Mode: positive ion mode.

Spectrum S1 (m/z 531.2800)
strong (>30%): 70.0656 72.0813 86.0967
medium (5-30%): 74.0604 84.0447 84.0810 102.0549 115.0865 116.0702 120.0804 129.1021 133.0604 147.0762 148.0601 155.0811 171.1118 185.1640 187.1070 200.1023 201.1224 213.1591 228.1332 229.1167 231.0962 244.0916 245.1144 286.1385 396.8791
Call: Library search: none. Formula: undetermined. Small ions: 147.0762 C5H11N2O3+, 129.1021 C6H13N2O+, 120.0804 C8H10N+, 116.0702 C5H10NO2+, 115.0865 C5H11N2O+, 102.0549 C4H8NO2+, 86.0967 C5H12N+, 84.0810 C5H10N+, 84.0447 C4H6NO+, 74.0604 C3H8NO+, 72.0813 C4H10N+, 70.0656 C4H8N+. Retention 512 s.

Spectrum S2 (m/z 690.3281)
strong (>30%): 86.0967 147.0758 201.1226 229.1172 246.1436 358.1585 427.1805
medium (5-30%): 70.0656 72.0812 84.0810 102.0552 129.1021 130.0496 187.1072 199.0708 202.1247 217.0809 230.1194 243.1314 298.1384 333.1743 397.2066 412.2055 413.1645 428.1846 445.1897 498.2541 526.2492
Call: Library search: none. Formula: undetermined. Small ions: 147.0758 C5H11N2O3+, 130.0496 C5H8NO3+, 129.1021 C6H13N2O+, 102.0552 C4H8NO2+, 86.0967 C5H12N+, 84.0810 C5H10N+, 72.0812 C4H10N+, 70.0656 C4H8N+. Retention 513 s.

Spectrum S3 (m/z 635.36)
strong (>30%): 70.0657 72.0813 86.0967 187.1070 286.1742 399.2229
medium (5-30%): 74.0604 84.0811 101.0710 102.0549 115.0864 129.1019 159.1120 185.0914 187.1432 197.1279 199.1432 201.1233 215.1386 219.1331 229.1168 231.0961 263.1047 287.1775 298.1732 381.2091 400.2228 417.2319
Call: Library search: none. Formula: undetermined. Small ions: 115.0864 C5H11N2O+, 102.0549 C4H8NO2+, 101.0710 C4H9N2O+, 86.0967 C5H12N+, 84.0811 C5H10N+, 74.0604 C3H8NO+, 72.0813 C4H10N+, 70.0657 C4H8N+. Retention 514 s.

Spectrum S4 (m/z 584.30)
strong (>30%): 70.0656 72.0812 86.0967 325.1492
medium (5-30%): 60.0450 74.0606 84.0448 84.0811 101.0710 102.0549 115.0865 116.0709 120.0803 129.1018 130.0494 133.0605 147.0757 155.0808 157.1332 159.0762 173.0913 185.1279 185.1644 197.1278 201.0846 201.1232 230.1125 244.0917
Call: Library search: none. Formula: undetermined. Small ions: 173.0913 C7H13N2O3+, 159.0762 C6H11N2O3+, 147.0757 C5H11N2O3+, 130.0494 C5H8NO3+, 120.0803 C8H10N+, 116.0709 C5H10NO2+, 115.0865 C5H11N2O+, 102.0549 C4H8NO2+, 101.0710 C4H9N2O+, 86.0967 C5H12N+, 84.0811 C5H10N+, 84.0448 C4H6NO+, 74.0606 C3H8NO+, 72.0812 C4H10N+, 70.0656 C4H8N+, 60.0450 C2H6NO+. Retention 515 s.

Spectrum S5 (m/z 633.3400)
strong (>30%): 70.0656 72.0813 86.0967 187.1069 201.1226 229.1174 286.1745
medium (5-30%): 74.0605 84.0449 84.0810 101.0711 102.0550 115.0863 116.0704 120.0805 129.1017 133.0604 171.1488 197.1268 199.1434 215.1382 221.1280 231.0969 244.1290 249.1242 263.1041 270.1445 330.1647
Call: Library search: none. Formula: undetermined. Small ions: 120.0805 C8H10N+, 116.0704 C5H10NO2+, 115.0863 C5H11N2O+, 102.0550 C4H8NO2+, 101.0711 C4H9N2O+, 86.0967 C5H12N+, 84.0810 C5H10N+, 84.0449 C4H6NO+, 74.0605 C3H8NO+, 72.0813 C4H10N+, 70.0656 C4H8N+. Retention 515 s.

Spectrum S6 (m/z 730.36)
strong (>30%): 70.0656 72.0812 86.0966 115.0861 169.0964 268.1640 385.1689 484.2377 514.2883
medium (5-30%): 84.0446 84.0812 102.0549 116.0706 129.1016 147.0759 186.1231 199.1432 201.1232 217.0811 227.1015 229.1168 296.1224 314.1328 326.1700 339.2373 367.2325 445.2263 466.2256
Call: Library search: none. Formula: undetermined. Small ions: 147.0759 C5H11N2O3+, 116.0706 C5H10NO2+, 115.0861 C5H11N2O+, 102.0549 C4H8NO2+, 86.0966 C5H12N+, 84.0812 C5H10N+, 84.0446 C4H6NO+, 72.0812 C4H10N+, 70.0656 C4H8N+. Retention 515 s.

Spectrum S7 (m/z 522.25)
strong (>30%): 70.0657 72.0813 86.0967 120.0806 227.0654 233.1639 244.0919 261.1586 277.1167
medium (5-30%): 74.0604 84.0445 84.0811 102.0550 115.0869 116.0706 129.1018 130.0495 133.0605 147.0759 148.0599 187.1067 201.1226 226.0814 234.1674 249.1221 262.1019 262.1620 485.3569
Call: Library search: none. Formula: undetermined. Small ions: 147.0759 C5H11N2O3+, 130.0495 C5H8NO3+, 120.0806 C8H10N+, 116.0706 C5H10NO2+, 115.0869 C5H11N2O+, 102.0550 C4H8NO2+, 86.0967 C5H12N+, 84.0811 C5H10N+, 84.0445 C4H6NO+, 74.0604 C3H8NO+, 72.0813 C4H10N+, 70.0657 C4H8N+. Retention 516 s.

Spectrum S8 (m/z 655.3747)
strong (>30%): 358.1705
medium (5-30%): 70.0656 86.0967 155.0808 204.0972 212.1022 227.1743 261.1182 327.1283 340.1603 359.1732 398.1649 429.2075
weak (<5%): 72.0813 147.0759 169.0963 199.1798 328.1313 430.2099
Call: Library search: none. Formula: undetermined. Small ions: 86.0967 C5H12N+, 70.0656 C4H8N+. Retention 516 s.

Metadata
Species: Nostoc punctiforme
Instrument: Q Exactive
Study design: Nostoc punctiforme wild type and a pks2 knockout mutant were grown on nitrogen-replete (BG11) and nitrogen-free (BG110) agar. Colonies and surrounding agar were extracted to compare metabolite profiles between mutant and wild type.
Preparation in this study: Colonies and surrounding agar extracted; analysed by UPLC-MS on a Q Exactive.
Sample metadata: genotype: pks2 knockout; extract: agar surrounding colonies; strain: ATCC 29133 (PCC 73102)
Dataset: Nostoc punctiforme ATCC 29133
MassIVE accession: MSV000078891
